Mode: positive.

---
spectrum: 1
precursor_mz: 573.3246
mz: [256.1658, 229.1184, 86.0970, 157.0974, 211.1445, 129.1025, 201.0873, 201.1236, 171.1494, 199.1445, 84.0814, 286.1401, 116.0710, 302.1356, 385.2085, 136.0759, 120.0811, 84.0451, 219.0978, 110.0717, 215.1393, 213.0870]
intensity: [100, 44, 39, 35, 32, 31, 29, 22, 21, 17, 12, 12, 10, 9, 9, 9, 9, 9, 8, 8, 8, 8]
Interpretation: Fragments with one fitting formula: 120.0811 C8H10N+, 116.0710 C5H10NO2+, 110.0717 C5H8N3+, 86.0970 C5H12N+, 84.0814 C5H10N+, 84.0451 C4H6NO+. Ranked ion formulas (unconfirmed): C25H45N6O9+ (score 0.15, explains 100%). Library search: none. It comes off at 8.7 min.

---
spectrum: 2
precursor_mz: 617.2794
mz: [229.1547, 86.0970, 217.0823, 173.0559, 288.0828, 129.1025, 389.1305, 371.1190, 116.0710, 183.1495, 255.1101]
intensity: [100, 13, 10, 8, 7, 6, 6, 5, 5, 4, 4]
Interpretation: Fragments with one fitting formula: 173.0559 C6H9N2O4+, 116.0710 C5H10NO2+, 86.0970 C5H12N+. No formula scored well. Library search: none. It comes off at 8.7 min.

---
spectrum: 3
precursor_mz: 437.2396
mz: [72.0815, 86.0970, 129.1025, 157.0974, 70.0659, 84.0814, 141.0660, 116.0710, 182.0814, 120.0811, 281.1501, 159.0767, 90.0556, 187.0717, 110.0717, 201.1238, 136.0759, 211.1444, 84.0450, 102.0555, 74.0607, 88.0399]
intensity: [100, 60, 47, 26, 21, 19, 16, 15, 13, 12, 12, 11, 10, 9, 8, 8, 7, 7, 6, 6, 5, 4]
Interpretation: Fragments with one fitting formula: 159.0767 C6H11N2O3+, 141.0660 C6H9N2O2+, 120.0811 C8H10N+, 116.0710 C5H10NO2+, 110.0717 C5H8N3+, 102.0555 C4H8NO2+, 90.0556 C3H8NO2+, 86.0970 C5H12N+, 84.0814 C5H10N+, 84.0450 C4H6NO+, 72.0815 C4H10N+, 70.0659 C4H8N+. Ranked ion formulas (unconfirmed): C21H33N4O6+ (score 0.18, explains 100%). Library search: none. It comes off at 8.7 min.

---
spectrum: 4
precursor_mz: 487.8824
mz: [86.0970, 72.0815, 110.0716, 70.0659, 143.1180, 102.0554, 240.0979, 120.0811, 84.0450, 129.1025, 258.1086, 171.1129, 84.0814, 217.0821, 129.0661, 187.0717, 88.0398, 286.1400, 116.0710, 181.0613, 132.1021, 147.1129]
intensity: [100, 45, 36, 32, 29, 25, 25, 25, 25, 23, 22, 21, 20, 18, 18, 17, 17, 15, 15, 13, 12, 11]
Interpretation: Fragments with one fitting formula: 147.1129 C6H15N2O2+, 129.0661 C5H9N2O2+, 120.0811 C8H10N+, 116.0710 C5H10NO2+, 110.0716 C5H8N3+, 102.0554 C4H8NO2+, 88.0398 C3H6NO2+, 86.0970 C5H12N+, 84.0814 C5H10N+, 84.0450 C4H6NO+, 72.0815 C4H10N+, 70.0659 C4H8N+. No formula scored well. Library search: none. It comes off at 8.7 min.

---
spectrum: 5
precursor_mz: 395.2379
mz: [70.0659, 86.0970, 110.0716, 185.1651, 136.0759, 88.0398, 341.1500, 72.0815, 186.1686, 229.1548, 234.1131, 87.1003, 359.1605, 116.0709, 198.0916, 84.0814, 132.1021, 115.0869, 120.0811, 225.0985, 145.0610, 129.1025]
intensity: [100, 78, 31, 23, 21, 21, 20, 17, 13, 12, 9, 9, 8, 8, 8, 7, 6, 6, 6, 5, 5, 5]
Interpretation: Best ion formula, uncertain: C20H32N3O5+. What was isolated is the M+1 isotope of that ion. (p = 0.68). It comes off at 8.7 min.

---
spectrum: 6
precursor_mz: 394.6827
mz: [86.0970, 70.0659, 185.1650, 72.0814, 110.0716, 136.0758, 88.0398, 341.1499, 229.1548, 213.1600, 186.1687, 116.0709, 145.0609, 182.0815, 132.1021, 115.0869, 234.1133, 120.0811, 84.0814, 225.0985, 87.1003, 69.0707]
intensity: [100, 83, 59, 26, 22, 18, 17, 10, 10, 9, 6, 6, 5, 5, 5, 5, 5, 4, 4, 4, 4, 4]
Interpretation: Fragments with one fitting formula: 145.0609 C5H9N2O3+, 116.0709 C5H10NO2+, 110.0716 C5H8N3+, 88.0398 C3H6NO2+, 86.0970 C5H12N+, 72.0814 C4H10N+, 70.0659 C4H8N+. No formula scored well. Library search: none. It comes off at 8.7 min.

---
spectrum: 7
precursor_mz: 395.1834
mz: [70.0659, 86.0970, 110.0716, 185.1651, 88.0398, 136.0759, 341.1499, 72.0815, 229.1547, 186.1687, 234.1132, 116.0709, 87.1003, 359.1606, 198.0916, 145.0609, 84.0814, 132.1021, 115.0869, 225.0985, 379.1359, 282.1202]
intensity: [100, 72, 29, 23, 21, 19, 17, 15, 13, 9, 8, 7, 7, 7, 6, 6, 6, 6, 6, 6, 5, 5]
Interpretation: Fragments with one fitting formula: 145.0609 C5H9N2O3+, 116.0709 C5H10NO2+, 115.0869 C5H11N2O+, 110.0716 C5H8N3+, 88.0398 C3H6NO2+, 86.0970 C5H12N+, 84.0814 C5H10N+, 72.0815 C4H10N+, 70.0659 C4H8N+. Ranked ion formulas (unconfirmed): C20H23N6O3+ (score 0.16, explains 90%). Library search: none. It comes off at 8.7 min.

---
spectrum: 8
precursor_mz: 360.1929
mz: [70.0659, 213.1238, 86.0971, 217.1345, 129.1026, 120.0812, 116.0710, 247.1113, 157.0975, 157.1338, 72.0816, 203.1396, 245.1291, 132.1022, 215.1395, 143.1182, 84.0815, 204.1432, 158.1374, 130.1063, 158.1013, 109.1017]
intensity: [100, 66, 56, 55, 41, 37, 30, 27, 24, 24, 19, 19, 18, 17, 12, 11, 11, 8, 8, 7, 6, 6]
ann: ["C4H8N+", "C10H17N2O3+", "C5H12N+", "C13H17N2O+", "C6H13N2O+", "C8H10N+", "C5H10NO2+", "C16H13N3+•", "C7H13N2O2+", "C8H17N2O+", "C4H10N+", "C9H19N2O3+", "C14H17N2O2+", "C6H14NO2+", "C10H19N2O3+", "C7H15N2O+", "C5H10N+", null, null, null, null, "C8H13+"]
Interpretation: Tentatively Phe-Pro-Pro, NC(Cc1ccccc1)C(=O)N1CCCC1C(=O)N1CCCC1C(=O)O or a related isomer (C19H25N3O4, [M+H]+). Class: Polypeptides. (p = 0.67). It comes off at 8.7 min.
Candidates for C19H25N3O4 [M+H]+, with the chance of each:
- Phe-Pro-Pro, NC(Cc1ccccc1)C(=O)N1CCCC1C(=O)N1CCCC1C(=O)O 67%
- other 33%

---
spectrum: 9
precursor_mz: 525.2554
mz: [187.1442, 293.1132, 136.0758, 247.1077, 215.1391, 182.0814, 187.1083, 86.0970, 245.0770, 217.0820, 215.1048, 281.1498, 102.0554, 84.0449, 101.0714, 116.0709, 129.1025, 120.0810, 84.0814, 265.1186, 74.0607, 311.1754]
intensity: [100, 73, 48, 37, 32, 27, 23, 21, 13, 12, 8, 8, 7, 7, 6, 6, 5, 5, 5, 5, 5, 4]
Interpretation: Fragments with one fitting formula: 120.0810 C8H10N+, 116.0709 C5H10NO2+, 102.0554 C4H8NO2+, 101.0714 C4H9N2O+, 86.0970 C5H12N+, 84.0814 C5H10N+, 84.0449 C4H6NO+. No formula scored well. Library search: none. It comes off at 8.7 min.

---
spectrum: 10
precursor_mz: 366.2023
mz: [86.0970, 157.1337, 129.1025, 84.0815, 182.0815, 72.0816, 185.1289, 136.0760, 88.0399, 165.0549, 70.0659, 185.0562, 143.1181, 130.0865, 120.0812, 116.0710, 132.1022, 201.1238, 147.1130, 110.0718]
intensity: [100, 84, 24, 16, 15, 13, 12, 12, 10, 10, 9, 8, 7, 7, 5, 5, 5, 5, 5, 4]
ann: ["C5H12N+", "C8H17N2O+", "C6H13N2O+", "C5H10N+", "C9H12NO3+", "C4H10N+", "C9H17N2O2+", "C8H10NO+", "C3H6NO2+", "C9H9O3+", "C4H8N+", "C7H9N2O4+", "C7H15N2O+", "C6H12NO2+", "C8H10N+", "C5H10NO2+", "C6H14NO2+", "C9H17N2O3+", "C6H15N2O2+", "C5H8N3+"]
Interpretation: Tentatively Ala-Ile-Tyr, CCC(C)C(NC(=O)C(C)N)C(=O)NC(Cc1ccc(O)cc1)C(=O)O or a related isomer (C18H27N3O5, [M+H]+). (p = 0.52). It comes off at 8.7 min.
Candidates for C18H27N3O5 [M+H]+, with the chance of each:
- Ile-Ala-Tyr, CCC(C)C(N)C(=O)NC(C)C(=O)NC(Cc1ccc(O)cc1)C(=O)O 17%
- Ala-Ile-Tyr, CCC(C)C(NC(=O)C(C)N)C(=O)NC(Cc1ccc(O)cc1)C(=O)O 10%
- Leu-Ala-Tyr, CC(C)CC(N)C(=O)NC(C)C(=O)NC(Cc1ccc(O)cc1)C(=O)O 6%
- other 67%

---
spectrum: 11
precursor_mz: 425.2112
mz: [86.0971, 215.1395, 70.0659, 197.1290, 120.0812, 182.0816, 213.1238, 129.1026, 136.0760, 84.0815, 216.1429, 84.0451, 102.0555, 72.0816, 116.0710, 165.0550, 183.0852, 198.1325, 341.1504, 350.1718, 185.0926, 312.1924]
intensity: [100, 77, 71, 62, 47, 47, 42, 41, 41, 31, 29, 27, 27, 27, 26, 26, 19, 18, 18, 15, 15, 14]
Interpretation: Fragments with one fitting formula: 120.0812 C8H10N+, 116.0710 C5H10NO2+, 102.0555 C4H8NO2+, 86.0971 C5H12N+, 84.0815 C5H10N+, 84.0451 C4H6NO+, 72.0816 C4H10N+, 70.0659 C4H8N+. Ranked ion formulas (unconfirmed): C21H33N2O5S+ (score 0.39, explains 93%). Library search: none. It comes off at 8.8 min.

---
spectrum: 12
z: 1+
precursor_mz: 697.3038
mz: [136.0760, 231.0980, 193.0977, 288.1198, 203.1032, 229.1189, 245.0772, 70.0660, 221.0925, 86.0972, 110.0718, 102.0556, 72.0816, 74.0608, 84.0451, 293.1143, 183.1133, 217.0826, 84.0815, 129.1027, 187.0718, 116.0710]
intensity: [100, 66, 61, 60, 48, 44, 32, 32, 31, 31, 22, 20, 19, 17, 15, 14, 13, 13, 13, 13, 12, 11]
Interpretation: Fragments with one fitting formula: 116.0710 C5H10NO2+, 110.0718 C5H8N3+, 102.0556 C4H8NO2+, 86.0972 C5H12N+, 84.0815 C5H10N+, 84.0451 C4H6NO+, 74.0608 C3H8NO+, 72.0816 C4H10N+, 70.0660 C4H8N+. No formula scored well. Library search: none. It comes off at 8.8 min.

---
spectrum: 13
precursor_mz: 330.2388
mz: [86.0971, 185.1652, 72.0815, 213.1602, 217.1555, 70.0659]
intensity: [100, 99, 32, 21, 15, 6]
ann: ["C5H12N+", "C10H21N2O+", "C4H10N+", "C11H21N2O2+", "C10H21N2O3+", "C4H8N+"]
Interpretation: C16H32N3O4+; most likely C16H31N3O4 as [M+H]+. No structure assigned. (p = 0.99). It comes off at 8.8 min.
Candidates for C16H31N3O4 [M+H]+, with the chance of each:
- Leu-Val-Val, CC(C)CC(N)C(=O)NC(C(=O)NC(C(=O)O)C(C)C)C(C)C 11%
- Ile-Val-Val, CCC(C)C(N)C(=O)NC(C(=O)NC(C(=O)O)C(C)C)C(C)C 5%
- Val-Ile-Val, CCC(C)C(NC(=O)C(N)C(C)C)C(=O)NC(C(=O)O)C(C)C 5%
- Val-Leu-Val, CC(C)CC(NC(=O)C(N)C(C)C)C(=O)NC(C(=O)O)C(C)C 3%
- other 76%

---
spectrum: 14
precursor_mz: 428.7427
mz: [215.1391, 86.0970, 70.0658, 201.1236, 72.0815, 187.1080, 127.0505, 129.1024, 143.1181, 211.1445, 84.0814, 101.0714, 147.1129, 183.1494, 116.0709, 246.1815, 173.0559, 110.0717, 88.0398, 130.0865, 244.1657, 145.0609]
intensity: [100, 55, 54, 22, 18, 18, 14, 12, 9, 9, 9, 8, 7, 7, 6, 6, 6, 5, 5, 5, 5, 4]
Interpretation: Fragments with one fitting formula: 173.0559 C6H9N2O4+, 147.1129 C6H15N2O2+, 127.0505 C5H7N2O2+, 116.0709 C5H10NO2+, 110.0717 C5H8N3+, 101.0714 C4H9N2O+, 88.0398 C3H6NO2+, 86.0970 C5H12N+, 84.0814 C5H10N+, 72.0815 C4H10N+, 70.0658 C4H8N+. No formula scored well. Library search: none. It comes off at 8.8 min.

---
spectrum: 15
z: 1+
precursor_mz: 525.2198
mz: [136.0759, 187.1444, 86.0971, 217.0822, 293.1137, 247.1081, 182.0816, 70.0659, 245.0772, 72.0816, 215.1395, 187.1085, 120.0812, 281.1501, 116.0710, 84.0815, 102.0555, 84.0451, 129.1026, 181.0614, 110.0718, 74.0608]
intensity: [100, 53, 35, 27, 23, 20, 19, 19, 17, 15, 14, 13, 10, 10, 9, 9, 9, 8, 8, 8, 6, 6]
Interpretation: Fragments with one fitting formula: 120.0812 C8H10N+, 116.0710 C5H10NO2+, 110.0718 C5H8N3+, 102.0555 C4H8NO2+, 86.0971 C5H12N+, 84.0815 C5H10N+, 84.0451 C4H6NO+, 74.0608 C3H8NO+, 72.0816 C4H10N+, 70.0659 C4H8N+. No formula scored well. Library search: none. It comes off at 8.8 min.

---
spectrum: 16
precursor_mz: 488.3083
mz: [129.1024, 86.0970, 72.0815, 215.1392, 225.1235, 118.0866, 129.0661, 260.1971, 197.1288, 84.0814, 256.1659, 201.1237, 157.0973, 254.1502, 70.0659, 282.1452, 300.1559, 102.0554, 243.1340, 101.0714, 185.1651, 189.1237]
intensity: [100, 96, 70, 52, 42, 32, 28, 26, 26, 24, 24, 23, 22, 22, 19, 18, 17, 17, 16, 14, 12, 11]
ann: ["C6H13N2O+", "C5H12N+", "C4H10N+", "C10H19N2O3+", "C11H17N2O3+", "C5H12NO2+", "C5H9N2O2+", "C12H26N3O3+", "C10H17N2O2+", "C5H10N+", "C12H22N3O3+", "C9H17N2O3+", "C7H13N2O2+", "C12H20N3O3+", "C4H8N+", "C13H20N3O4+", "C13H22N3O5+", "C4H8NO2+", null, "C4H9N2O+", "C10H21N2O+", "C8H17N2O3+"]
Interpretation: C22H42N5O7+; most likely C22H41N5O7 as [M+H]+. No structure assigned. Class: Polypeptides. (p = 0.81). It comes off at 8.8 min.

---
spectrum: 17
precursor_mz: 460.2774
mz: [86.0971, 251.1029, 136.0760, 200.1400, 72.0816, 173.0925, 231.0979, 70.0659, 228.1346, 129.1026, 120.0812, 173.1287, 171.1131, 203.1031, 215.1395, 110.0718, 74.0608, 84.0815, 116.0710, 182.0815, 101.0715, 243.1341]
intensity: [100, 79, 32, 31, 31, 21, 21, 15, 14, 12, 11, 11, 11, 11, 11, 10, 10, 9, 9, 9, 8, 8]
ann: ["C5H12N+", "C12H15N2O4+", "C8H10NO+", "C9H18N3O2+", "C4H10N+", "C7H13N2O3+", "C9H15N2O5+", "C4H8N+", "C10H18N3O3+", "C6H13N2O+", "C8H10N+", "C8H17N2O2+", "C8H15N2O2+", "C8H15N2O4+", "C10H19N2O3+", "C5H8N3+", "C3H8NO+", "C5H10N+", "C5H10NO2+", "C9H12NO3+", "C4H9N2O+", "C11H19N2O4+"]
Interpretation: Tentatively CCC(C)C(NC(=O)C(NC(=O)C(CC(N)=O)NC(=O)C(N)CC(C)C)C(C)O)C(=O)O or a related isomer (C20H37N5O7, [M+H]+). (p = 0.51). It comes off at 8.8 min.

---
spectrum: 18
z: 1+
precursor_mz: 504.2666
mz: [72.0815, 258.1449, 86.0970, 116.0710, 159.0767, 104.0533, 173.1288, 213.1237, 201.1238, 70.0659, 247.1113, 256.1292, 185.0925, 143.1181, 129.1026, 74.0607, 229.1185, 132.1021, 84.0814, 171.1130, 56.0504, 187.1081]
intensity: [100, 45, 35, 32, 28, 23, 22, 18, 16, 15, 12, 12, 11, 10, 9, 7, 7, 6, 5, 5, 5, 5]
ann: ["C4H10N+", "C11H20N3O4+", "C5H12N+", "C5H10NO2+", "C6H11N2O3+", null, "C8H17N2O2+", "C10H17N2O3+", "C9H17N2O3+", "C4H8N+", "C16H13N3+•", "C11H18N3O4+", "C8H13N2O3+", "C7H15N2O+", "C6H13N2O+", "C3H8NO+", "C10H17N2O4+", "C6H14NO2+", "C5H10N+", "C8H15N2O2+", "C3H6N+", "C8H15N2O3+"]
Interpretation: C21H38N5O9+; most likely C21H37N5O9 as [M+H]+. No structure assigned. This scan alone may not settle the call. (p = 0.83). It comes off at 8.8 min.

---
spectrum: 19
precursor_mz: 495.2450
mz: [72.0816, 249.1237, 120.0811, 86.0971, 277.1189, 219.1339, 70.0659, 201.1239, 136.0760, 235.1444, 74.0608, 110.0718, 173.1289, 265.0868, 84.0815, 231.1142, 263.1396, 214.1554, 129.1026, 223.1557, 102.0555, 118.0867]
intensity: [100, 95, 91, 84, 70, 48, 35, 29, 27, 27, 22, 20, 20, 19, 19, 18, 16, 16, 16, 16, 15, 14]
ann: ["C4H10N+", "C13H17N2O3+", "C8H10N+", "C5H12N+", "C14H17N2O4+", "C9H19N2O4+", "C4H8N+", "C9H17N2O3+", "C8H10NO+", "C13H19N2O2+", "C3H8NO+", "C5H8N3+", "C8H17N2O2+", "C17H13O3+", "C5H10N+", "C13H15N2O2+", "C14H19N2O3+", "C10H20N3O2+", "C6H13N2O+", null, "C4H8NO2+", "C5H12NO2+"]
Interpretation: C23H35N4O8+; most likely C23H34N4O8 as [M+H]+. No structure assigned. (p = 0.73). It comes off at 8.8 min.

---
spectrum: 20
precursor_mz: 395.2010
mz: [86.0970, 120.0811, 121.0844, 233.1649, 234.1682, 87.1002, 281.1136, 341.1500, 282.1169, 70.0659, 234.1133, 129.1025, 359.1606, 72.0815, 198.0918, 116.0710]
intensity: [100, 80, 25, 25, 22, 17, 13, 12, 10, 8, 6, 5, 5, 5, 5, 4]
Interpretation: C19H28N3O6+; most likely C19H27N3O6 as [M+H]+. No structure assigned. What was isolated is the M+1 isotope of that ion. (p = 0.92). It comes off at 8.8 min.

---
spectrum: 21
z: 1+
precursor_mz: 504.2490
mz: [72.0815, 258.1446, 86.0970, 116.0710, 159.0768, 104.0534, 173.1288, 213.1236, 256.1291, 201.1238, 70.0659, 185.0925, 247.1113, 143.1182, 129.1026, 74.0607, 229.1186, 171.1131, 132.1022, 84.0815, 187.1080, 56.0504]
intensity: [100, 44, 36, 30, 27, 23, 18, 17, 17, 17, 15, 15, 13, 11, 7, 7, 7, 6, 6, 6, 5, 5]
ann: ["C4H10N+", "C17H22S+•", "C5H12N+", "C5H10NO2+", "C6H11N2O3+", "C4H10NS+", "C8H17N2O2+", "C10H17N2O3+", null, "C9H17N2O3+", "C4H8N+", "C8H13N2O3+", null, "C7H15N2O+", "C6H13N2O+", "C3H8NO+", "C10H17N2O4+", "C8H15N2O2+", "C6H14NO2+", "C5H10N+", "C8H15N2O3+", "C3H6N+"]
Interpretation: C21H38N5O7S+; most likely C21H37N5O7S as [M+H]+. No structure assigned. (p = 0.77). It comes off at 8.8 min.

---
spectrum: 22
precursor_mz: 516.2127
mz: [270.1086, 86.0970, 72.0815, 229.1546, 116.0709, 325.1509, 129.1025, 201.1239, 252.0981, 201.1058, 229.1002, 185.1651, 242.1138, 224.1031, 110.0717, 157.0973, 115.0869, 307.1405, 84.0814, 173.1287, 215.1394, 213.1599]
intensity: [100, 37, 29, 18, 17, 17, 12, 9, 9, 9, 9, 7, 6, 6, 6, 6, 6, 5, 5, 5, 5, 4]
ann: [null, "C5H12N+", "C4H10N+", null, "C5H10NO2+", null, "C6H13N2O+", "C9H17N2O3+", null, "C9H17N2OS+", null, "C10H21N2O+", "C10H16N3O4+", "C10H14N3O3+", "C5H8N3+", "C7H13N2O2+", "C5H11N2O+", null, "C5H10N+", "C8H17N2O2+", "C10H19N2O3+", "C11H21N2O2+"]
Interpretation: C21H34N5O8S+; most likely C21H33N5O8S as [M+H]+. No structure assigned. This scan alone may not settle the call. (p = 0.88). It comes off at 8.8 min.

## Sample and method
Species: Mus musculus
Instrument: Q-Exactive
Study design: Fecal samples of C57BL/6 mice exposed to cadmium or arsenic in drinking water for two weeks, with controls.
Time: 2 weeks exposure
Strain: C57BL/6
Material: feces
Medium: drinking water
Method: nanoLC Q-Exactive positive DDA
Title: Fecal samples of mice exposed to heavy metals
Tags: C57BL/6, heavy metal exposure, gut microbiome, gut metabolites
